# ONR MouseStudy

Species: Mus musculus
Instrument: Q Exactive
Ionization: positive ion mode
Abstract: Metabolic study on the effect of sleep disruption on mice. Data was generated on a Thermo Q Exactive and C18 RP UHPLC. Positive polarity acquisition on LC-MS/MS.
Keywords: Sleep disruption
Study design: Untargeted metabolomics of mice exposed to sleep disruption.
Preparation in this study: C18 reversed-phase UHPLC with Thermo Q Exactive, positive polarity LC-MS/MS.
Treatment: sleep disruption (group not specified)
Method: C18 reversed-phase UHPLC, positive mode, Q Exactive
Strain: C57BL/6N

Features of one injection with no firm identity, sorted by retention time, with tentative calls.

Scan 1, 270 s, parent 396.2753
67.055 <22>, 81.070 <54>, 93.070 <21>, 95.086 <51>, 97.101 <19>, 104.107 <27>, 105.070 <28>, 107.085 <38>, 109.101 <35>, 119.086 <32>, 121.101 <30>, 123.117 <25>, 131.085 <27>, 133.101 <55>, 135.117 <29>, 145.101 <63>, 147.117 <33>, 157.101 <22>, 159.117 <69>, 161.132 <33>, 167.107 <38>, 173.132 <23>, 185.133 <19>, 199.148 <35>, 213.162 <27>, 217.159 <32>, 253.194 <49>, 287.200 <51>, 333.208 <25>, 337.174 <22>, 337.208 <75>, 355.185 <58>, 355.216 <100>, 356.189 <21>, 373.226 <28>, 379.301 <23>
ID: Composition C22H38NO5+; not identified further.
Assigned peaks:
  67.055 C5H7+
  81.070 C6H9+
  93.070 C7H9+
  95.086 C7H11+
  97.101 C7H13+
  105.070 C8H9+
  107.085 C8H11+
  109.101 C8H13+
  119.086 C9H11+
  123.117 C9H15+
  131.085 C10H11+
  135.117 C10H15+
  145.101 C11H13+
  147.117 C11H15+
  157.101 C12H13+
  159.117 C12H15+
  161.132 C12H17+
  167.107 C10H15O2+
  173.132 C13H17+
  185.133 C14H17+
  199.148 C15H19+
  213.162 C16H21+
  217.159 C15H21O+
  253.194 C19H25+
  287.200 C19H27O2+
  333.208 C20H29O4+ loss of C2H9NO

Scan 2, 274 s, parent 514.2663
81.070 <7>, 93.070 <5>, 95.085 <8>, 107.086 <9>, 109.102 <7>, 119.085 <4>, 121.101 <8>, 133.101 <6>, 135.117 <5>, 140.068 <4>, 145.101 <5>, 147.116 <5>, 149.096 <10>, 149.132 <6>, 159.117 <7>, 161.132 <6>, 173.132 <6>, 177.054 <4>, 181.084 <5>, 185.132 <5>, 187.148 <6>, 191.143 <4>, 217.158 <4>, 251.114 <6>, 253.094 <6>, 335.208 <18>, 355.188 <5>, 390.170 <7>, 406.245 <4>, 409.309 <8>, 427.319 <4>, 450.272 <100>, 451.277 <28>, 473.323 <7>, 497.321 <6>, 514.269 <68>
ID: Small ions: 173.132 C13H17+, 161.132 C12H17+, 159.117 C12H15+, 149.132 C11H17+, 149.096 C10H13O+, 109.102 C8H13+, 107.086 C8H11+, 95.085 C7H11+, 93.070 C7H9+, 81.070 C6H9+.

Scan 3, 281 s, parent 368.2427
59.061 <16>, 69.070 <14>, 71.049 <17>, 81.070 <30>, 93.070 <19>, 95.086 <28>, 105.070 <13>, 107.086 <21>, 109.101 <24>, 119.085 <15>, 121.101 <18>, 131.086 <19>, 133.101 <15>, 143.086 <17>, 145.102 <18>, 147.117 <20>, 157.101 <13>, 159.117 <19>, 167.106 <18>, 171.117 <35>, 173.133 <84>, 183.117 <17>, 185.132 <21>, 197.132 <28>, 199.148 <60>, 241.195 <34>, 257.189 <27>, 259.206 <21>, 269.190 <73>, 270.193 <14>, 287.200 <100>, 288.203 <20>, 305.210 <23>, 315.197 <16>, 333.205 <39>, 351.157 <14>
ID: Likely formula C20H30O5 ([M+NH4]+, ion C20H34NO5+). A better scan would help confirm this.
Assigned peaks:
  69.070 C5H9+
  71.049 C4H7O+
  81.070 C6H9+
  93.070 C7H9+
  95.086 C7H11+
  105.070 C8H9+
  107.086 C8H11+
  109.101 C8H13+
  119.085 C9H11+
  131.086 C10H11+
  143.086 C11H11+
  145.102 C11H13+
  147.117 C11H15+
  157.101 C12H13+
  159.117 C12H15+
  167.106 C10H15O2+
  171.117 C13H15+
  173.133 C13H17+
  183.117 C14H15+
  185.132 C14H17+
  197.132 C15H17+
  199.148 C15H19+
  241.195 C18H25+
  257.189 C18H25O+
  259.206 C18H27O+
  269.190 C19H25O+ loss of CH9NO4
  287.200 C19H27O2+ loss of CH7NO3
  305.210 C19H29O3+ loss of CH5NO2
  315.197 C20H27O3+ loss of 2 H2O + NH3
  333.205 C20H29O4+ loss of H2O + NH3

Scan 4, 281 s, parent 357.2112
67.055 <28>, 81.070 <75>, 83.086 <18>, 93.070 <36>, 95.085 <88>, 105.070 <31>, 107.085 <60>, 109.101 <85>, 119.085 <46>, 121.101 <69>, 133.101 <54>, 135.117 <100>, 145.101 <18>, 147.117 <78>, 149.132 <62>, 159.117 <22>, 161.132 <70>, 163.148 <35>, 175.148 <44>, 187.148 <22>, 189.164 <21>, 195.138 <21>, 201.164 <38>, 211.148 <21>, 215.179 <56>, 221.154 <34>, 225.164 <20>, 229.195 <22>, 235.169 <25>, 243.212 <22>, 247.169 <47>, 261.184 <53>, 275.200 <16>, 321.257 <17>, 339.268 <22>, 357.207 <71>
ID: Small ions: 163.148 C12H19+, 161.132 C12H17+, 159.117 C12H15+, 149.132 C11H17+, 147.117 C11H15+, 145.101 C11H13+, 135.117 C10H15+, 119.085 C9H11+, 109.101 C8H13+, 107.085 C8H11+, 105.070 C8H9+, 95.085 C7H11+, 93.070 C7H9+, 83.086 C6H11+, 81.070 C6H9+, 67.055 C5H7+. Candidate ion formulas, none certain: C19H33O4S+, score 0.23.

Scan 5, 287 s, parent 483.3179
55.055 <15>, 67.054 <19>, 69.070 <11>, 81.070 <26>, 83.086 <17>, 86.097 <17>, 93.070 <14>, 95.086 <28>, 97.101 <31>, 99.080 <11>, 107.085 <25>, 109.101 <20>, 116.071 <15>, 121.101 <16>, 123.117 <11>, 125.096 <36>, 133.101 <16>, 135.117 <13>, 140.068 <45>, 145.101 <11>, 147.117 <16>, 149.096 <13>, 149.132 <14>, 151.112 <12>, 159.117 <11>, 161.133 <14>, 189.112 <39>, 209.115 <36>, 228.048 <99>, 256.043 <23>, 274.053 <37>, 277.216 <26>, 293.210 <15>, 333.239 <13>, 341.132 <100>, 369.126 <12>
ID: Small ions: 161.133 C12H17+, 159.117 C12H15+, 149.132 C11H17+, 147.117 C11H15+, 145.101 C11H13+, 135.117 C10H15+, 123.117 C9H15+, 116.071 C5H10NO2+, 109.101 C8H13+, 107.085 C8H11+, 97.101 C7H13+, 95.086 C7H11+, 93.070 C7H9+, 86.097 C5H12N+, 83.086 C6H11+, 81.070 C6H9+, 69.070 C5H9+, 67.054 C5H7+, 55.055 C4H7+. Often a marker: 86.097 (leucine or isoleucine immonium); isomers are possible.

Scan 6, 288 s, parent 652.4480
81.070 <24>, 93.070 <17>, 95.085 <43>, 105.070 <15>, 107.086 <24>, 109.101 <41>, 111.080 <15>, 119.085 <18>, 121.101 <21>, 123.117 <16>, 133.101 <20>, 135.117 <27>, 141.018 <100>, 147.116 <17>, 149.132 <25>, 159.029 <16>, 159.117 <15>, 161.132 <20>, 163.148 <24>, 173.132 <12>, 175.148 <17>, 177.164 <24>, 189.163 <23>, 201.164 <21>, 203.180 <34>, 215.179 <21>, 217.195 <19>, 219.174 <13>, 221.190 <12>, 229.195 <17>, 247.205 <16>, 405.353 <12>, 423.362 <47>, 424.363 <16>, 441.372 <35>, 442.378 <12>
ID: Small ions: 163.148 C12H19+, 161.132 C12H17+, 159.117 C12H15+, 149.132 C11H17+, 147.116 C11H15+, 135.117 C10H15+, 123.117 C9H15+, 119.085 C9H11+, 109.101 C8H13+, 107.086 C8H11+, 105.070 C8H9+, 95.085 C7H11+, 93.070 C7H9+, 81.070 C6H9+.

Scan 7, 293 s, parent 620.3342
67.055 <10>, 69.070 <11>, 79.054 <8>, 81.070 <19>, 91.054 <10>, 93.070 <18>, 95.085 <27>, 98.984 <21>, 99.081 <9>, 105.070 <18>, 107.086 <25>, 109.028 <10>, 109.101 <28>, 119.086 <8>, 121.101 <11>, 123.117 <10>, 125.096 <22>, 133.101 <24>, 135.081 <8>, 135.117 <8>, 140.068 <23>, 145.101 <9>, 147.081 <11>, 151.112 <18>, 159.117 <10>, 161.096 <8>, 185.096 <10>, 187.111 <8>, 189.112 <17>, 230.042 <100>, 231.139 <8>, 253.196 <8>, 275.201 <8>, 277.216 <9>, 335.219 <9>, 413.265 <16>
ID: Small ions: 159.117 C12H15+, 145.101 C11H13+, 135.117 C10H15+, 123.117 C9H15+, 119.086 C9H11+, 109.101 C8H13+, 107.086 C8H11+, 105.070 C8H9+, 95.085 C7H11+, 93.070 C7H9+, 91.054 C7H7+, 81.070 C6H9+, 79.054 C6H7+, 69.070 C5H9+, 67.055 C5H7+.

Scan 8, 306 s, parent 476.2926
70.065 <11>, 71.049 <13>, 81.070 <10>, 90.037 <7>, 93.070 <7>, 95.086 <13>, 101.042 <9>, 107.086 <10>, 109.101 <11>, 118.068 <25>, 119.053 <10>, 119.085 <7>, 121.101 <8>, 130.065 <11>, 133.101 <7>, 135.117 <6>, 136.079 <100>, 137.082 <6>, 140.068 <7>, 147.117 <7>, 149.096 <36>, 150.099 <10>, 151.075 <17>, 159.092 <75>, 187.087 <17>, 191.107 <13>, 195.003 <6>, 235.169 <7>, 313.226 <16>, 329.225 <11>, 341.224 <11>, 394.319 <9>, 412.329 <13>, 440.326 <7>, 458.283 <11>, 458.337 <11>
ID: Likely formula C26H41N3O3S ([M+H]+, ion C26H42N3O3S+). Likely class: Carboxylic acids and derivatives.
Assigned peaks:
  70.065 C4H8N+
  71.049 C4H7O+
  81.070 C6H9+
  90.037 C3H8NS+
  93.070 C7H9+
  95.086 C7H11+
  101.042 C5H9S+
  107.086 C8H11+
  109.101 C8H13+
  118.068 C5H12NS+
  119.053 C5H11OS+
  119.085 C9H11+
  130.065 C9H8N+
  135.117 C10H15+
  136.079 C5H14NOS+
  147.117 C11H15+
  149.096 C10H13O+
  151.075 C9H11O2+
  159.092 C10H11N2+
  187.087 C11H11N2O+
  191.107 C12H15O2+
  235.169 C15H23O2+
  313.226 C20H29N2O+
  458.283 C26H40N3O2S+ loss of H2O
Candidates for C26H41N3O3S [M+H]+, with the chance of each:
  0.18 CCCCCCCCCC(=O)NC(Cc1c[nH]c2ccccc12)C(=O)NC(CO)CCSC (in silico)
  0.82 not listed

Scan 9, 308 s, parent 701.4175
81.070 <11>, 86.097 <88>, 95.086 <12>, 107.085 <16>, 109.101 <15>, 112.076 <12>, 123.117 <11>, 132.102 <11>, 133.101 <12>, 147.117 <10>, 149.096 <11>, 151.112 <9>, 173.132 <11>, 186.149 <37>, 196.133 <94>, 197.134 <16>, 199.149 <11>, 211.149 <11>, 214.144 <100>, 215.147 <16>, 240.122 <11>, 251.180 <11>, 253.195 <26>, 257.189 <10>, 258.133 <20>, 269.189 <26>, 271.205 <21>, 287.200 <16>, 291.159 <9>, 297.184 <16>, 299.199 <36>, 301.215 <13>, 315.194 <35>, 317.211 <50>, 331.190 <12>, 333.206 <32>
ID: Small ions: 147.117 C11H15+, 123.117 C9H15+, 109.101 C8H13+, 107.085 C8H11+, 95.086 C7H11+, 86.097 C5H12N+, 81.070 C6H9+. Often a marker: 86.097 (leucine or isoleucine immonium); isomers are possible.

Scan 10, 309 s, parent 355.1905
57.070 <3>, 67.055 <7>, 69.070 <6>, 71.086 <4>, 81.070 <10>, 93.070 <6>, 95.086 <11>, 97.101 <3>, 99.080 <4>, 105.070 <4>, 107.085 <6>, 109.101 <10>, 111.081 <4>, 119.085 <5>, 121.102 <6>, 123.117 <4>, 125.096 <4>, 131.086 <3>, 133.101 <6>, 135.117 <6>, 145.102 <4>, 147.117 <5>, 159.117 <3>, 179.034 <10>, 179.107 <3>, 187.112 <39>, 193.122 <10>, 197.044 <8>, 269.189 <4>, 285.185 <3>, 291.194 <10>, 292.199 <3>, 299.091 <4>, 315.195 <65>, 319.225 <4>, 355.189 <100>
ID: Best ion formula, uncertain: C22H27O4+.
Assigned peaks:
  57.070 C4H9+
  67.055 C5H7+
  69.070 C5H9+
  71.086 C5H11+
  81.070 C6H9+
  93.070 C7H9+
  95.086 C7H11+
  97.101 C7H13+
  99.080 C6H11O+
  105.070 C8H9+
  107.085 C8H11+
  109.101 C8H13+
  111.081 C7H11O+
  119.085 C9H11+
  123.117 C9H15+
  125.096 C8H13O+
  131.086 C10H11+
  135.117 C10H15+
  145.102 C11H13+
  147.117 C11H15+
  159.117 C12H15+
  179.034 C9H7O4+
  179.107 C11H15O2+
  187.112 C13H15O+
  193.122 C12H17O2+
  269.189 C19H25O+ loss of C3H2O3
  285.185 C19H25O2+ loss of C3H2O2
  355.189 precursor
Candidates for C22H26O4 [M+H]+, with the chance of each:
  0.14 2,2-dimethyl-5-(2-phenyl-2-adamantyl)-1,3-dioxane-4,6-dione, CC1(C)OC(=O)C(C2(c3ccccc3)C3CC4CC(C3)CC2C4)C(=O)O1
  0.86 not listed
